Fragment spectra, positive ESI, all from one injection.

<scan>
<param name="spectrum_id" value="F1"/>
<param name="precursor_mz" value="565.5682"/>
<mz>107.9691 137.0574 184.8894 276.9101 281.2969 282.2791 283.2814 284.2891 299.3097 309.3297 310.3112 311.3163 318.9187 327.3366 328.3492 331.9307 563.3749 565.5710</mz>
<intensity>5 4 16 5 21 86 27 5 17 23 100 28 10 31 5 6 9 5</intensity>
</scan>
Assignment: Best ion formula, uncertain: C36H73N2O2+. This spectrum alone may not be enough to confirm it. Estimated probability 0.78. RT 7.3 min.
Peaks:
  281.2969: C18H37N2+
  282.2791: C18H36NO+
  309.3297: C20H41N2+
  310.3112: C20H40NO+
  327.3366: C20H43N2O+
  565.5710: C36H73N2O2+ (precursor)
Chance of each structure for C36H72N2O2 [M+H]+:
  N-[2-(hexadecanoylamino)ethyl]octadecanamide, CCCCCCCCCCCCCCCCCC(=O)NCCNC(=O)CCCCCCCCCCCCCCC: 0.11
  CCCCCCCCCCCCCCCC(=O)NCCN(CC)C(=O)CCCCCCCCCCCCCCC (in silico): 0.05
  none of these: 0.84

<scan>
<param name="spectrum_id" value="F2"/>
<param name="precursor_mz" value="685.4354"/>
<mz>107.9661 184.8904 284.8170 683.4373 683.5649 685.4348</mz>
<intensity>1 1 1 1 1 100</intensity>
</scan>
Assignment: Likely siloxane background ion. This scan alone may not settle the call. Estimated probability 0.90. RT 7.3 min.

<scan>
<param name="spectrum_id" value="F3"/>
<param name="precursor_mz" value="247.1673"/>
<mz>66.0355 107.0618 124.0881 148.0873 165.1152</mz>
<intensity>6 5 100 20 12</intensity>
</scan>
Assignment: Best ion formula, uncertain: C12H19N6+. Estimated probability 0.74. RT 7.4 min.
Peaks:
  107.0618: C6H7N2+
  124.0881: C6H10N3+
  148.0873: C8H10N3+ (loss of C4H9N3)
  165.1152: C8H13N4+ (loss of C4H6N2)

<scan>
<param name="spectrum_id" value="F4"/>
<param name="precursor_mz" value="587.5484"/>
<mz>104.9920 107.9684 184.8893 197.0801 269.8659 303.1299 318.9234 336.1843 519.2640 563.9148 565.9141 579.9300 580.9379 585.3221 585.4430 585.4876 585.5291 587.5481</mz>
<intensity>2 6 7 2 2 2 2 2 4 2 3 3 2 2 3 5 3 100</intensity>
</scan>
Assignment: Likely inorganic or metal-containing ion. This scan alone may not settle the call. Estimated probability 0.78. RT 7.6 min.

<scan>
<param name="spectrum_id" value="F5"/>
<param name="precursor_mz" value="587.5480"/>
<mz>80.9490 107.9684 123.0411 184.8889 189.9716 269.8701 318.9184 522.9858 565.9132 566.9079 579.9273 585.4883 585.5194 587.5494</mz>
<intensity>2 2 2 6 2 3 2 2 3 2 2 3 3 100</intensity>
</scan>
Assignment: Likely inorganic or metal-containing ion. Estimated probability 0.80. RT 7.6 min.

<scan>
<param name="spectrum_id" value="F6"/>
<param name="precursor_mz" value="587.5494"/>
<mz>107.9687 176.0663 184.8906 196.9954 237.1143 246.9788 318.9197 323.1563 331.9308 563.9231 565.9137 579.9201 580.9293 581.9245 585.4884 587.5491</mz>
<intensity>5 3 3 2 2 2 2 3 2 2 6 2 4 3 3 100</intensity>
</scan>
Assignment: Likely inorganic or metal-containing ion. This scan alone may not settle the call. Estimated probability 0.78. RT 7.7 min.

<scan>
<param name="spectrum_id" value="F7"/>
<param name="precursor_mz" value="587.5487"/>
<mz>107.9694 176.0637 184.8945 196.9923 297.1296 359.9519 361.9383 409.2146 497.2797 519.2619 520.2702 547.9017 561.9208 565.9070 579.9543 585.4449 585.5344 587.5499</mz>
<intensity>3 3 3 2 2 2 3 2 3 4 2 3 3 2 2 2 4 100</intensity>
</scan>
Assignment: Likely inorganic or metal-containing ion. This scan alone may not settle the call. Estimated probability 0.78. RT 7.8 min.

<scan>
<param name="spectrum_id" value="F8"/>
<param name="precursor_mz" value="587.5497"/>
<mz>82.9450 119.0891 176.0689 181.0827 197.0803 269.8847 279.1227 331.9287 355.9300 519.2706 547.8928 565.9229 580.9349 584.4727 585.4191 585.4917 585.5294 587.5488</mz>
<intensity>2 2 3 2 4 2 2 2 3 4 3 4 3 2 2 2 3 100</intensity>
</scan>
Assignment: Likely inorganic or metal-containing ion. This scan alone may not settle the call. Estimated probability 0.77. RT 7.8 min.

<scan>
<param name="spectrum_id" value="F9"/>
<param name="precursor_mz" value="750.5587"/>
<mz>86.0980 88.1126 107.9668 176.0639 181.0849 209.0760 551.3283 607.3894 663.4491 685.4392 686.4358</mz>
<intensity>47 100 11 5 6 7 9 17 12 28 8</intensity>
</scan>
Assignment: Low-mass fragments fit 88.1126 C5H14N+, 86.0980 C5H12N+. No confident formula. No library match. RT 8.1 min.

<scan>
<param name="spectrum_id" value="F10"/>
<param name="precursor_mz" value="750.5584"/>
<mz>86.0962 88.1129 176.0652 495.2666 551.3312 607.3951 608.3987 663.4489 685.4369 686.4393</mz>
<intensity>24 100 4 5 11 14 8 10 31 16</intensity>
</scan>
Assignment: Low-mass fragments fit 88.1129 C5H14N+, 86.0962 C5H12N+. No confident formula. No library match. RT 8.2 min.

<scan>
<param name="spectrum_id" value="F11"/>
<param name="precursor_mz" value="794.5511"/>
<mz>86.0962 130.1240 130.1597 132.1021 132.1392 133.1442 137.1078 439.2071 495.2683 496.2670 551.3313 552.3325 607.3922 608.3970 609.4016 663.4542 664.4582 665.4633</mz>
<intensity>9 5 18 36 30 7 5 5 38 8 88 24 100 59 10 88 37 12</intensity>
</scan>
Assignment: Low-mass fragments fit 137.1078 C8H13N2+, 132.1392 C7H18NO+, 130.1597 C8H20N+, 130.1240 C7H16NO+, 86.0962 C5H12N+. No confident formula. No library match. RT 8.3 min.

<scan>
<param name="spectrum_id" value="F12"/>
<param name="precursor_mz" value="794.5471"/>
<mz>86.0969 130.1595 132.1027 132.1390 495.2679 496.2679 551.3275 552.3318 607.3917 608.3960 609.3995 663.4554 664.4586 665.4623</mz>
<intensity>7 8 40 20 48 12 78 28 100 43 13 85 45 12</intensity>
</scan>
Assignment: Low-mass fragments fit 132.1390 C7H18NO+, 130.1595 C8H20N+, 86.0969 C5H12N+. No confident formula. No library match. RT 8.3 min.

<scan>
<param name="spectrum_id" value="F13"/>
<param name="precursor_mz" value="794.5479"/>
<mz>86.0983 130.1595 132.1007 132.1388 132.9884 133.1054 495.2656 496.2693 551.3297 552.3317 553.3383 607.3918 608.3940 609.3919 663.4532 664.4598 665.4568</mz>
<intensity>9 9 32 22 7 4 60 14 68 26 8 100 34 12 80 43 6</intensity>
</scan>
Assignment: Low-mass fragments fit 132.1388 C7H18NO+, 130.1595 C8H20N+. No confident formula. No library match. RT 8.4 min.

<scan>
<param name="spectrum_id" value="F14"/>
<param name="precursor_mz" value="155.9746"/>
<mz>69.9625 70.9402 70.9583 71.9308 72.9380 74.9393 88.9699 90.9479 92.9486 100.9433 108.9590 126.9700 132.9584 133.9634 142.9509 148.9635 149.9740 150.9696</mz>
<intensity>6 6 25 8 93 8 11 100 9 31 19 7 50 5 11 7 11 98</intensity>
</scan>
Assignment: Likely inorganic or metal-containing ion. Estimated probability 0.80. RT 9.5 min.

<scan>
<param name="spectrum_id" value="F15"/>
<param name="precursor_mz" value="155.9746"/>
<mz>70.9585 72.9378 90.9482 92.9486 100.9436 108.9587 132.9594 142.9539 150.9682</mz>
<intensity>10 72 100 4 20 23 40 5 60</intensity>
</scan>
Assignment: Likely inorganic or metal-containing ion. Estimated probability 0.80. RT 9.5 min.

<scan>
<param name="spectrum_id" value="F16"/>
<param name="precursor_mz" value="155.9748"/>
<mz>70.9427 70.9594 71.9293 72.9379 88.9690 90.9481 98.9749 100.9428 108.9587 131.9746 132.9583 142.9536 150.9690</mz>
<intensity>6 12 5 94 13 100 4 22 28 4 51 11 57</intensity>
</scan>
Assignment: Likely inorganic or metal-containing ion. Estimated probability 0.80. RT 9.6 min.

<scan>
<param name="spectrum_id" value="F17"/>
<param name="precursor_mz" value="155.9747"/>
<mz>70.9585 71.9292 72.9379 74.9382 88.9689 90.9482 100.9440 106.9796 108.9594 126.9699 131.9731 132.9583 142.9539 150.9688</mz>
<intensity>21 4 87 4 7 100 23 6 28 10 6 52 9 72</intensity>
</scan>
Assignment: Likely inorganic or metal-containing ion. Estimated probability 0.80. RT 9.6 min.

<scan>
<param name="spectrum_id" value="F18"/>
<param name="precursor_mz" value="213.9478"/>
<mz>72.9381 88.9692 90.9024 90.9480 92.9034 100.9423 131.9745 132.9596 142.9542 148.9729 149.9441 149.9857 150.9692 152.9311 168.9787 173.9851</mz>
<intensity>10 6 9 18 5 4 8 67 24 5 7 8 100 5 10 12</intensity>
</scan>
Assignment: Likely inorganic or metal-containing ion. Estimated probability 0.80. RT 9.6 min.

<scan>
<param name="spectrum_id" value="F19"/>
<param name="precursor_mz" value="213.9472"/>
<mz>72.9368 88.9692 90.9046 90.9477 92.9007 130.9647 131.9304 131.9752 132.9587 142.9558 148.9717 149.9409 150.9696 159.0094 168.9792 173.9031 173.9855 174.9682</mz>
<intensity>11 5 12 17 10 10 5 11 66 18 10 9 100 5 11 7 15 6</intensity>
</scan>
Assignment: Likely inorganic or metal-containing ion. Estimated probability 0.80. RT 9.7 min.

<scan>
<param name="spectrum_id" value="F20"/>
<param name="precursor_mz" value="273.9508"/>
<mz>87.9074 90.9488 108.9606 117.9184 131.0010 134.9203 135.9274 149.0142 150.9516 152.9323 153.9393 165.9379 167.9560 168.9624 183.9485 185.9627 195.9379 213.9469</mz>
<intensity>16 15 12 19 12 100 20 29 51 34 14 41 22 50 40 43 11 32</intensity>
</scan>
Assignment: Likely inorganic or metal-containing ion. Estimated probability 0.80. RT 9.7 min.

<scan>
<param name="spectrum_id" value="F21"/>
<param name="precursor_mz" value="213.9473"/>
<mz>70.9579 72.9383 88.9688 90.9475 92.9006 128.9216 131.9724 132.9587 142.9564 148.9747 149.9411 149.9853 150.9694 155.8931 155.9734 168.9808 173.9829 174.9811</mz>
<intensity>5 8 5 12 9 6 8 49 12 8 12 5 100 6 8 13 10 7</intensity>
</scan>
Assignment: Likely inorganic or metal-containing ion. Estimated probability 0.80. RT 9.7 min.

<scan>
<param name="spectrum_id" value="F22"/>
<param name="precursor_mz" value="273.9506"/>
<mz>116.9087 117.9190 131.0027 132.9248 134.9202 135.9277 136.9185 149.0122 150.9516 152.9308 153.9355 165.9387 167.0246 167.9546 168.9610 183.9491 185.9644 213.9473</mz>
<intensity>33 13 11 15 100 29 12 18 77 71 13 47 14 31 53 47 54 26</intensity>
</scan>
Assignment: Likely inorganic or metal-containing ion. Estimated probability 0.80. RT 9.7 min.

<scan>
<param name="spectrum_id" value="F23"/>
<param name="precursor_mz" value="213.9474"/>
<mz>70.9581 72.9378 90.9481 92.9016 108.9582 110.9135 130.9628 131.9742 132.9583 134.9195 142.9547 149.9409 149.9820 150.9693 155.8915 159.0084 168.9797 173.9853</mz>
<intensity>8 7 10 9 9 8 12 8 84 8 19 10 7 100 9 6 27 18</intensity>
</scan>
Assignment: Likely inorganic or metal-containing ion. Estimated probability 0.80. RT 9.7 min.

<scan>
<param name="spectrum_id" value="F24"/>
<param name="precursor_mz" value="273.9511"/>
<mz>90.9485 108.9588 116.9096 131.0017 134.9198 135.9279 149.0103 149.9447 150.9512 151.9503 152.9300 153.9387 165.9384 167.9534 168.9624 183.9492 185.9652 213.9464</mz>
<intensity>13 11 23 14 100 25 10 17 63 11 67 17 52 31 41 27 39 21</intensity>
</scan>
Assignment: Likely inorganic or metal-containing ion. Estimated probability 0.80. RT 9.7 min.

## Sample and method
Acquired on: impact HD
Run type: pooled QC
Dataset: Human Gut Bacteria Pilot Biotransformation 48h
